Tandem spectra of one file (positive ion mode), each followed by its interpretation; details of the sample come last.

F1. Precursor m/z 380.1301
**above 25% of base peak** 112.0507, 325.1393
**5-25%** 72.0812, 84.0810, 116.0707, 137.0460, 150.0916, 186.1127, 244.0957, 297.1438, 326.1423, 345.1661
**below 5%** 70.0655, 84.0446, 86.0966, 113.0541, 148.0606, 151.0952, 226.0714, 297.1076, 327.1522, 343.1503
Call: Formula candidates: C13H22N3O10+ (66% of fragment height). Low-mass fragments fit 116.0707 C5H10NO2+, 84.0810 C5H10N+, 72.0812 C4H10N+. Elutes at 0.4 min.

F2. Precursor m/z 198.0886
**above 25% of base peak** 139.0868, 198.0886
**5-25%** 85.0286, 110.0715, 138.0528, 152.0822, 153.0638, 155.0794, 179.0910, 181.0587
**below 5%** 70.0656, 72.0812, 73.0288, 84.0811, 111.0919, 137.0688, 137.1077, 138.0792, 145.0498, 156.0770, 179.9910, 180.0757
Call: Ion formula probably C8H12N3O3+. Elutes at 0.3 min.

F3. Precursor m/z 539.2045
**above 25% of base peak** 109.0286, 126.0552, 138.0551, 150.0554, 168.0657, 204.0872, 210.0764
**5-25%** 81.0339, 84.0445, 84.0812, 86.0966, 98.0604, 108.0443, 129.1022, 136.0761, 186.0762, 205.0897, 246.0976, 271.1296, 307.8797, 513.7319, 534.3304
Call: Low-mass fragments fit 136.0761 C8H10NO+, 98.0604 C5H8NO+, 86.0966 C5H12N+, 84.0812 C5H10N+, 84.0445 C4H6NO+, 81.0339 C5H5O+. Elutes at 0.9 min.

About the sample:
Sample origin: Mus musculus
Acquired on: Q Exactive
Study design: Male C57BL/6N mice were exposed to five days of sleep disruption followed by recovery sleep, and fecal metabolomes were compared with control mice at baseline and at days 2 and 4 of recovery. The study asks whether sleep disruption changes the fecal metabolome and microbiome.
Strain: C57BL/6N
Method: C18 UHPLC, Q Exactive, positive mode
Material: feces
Data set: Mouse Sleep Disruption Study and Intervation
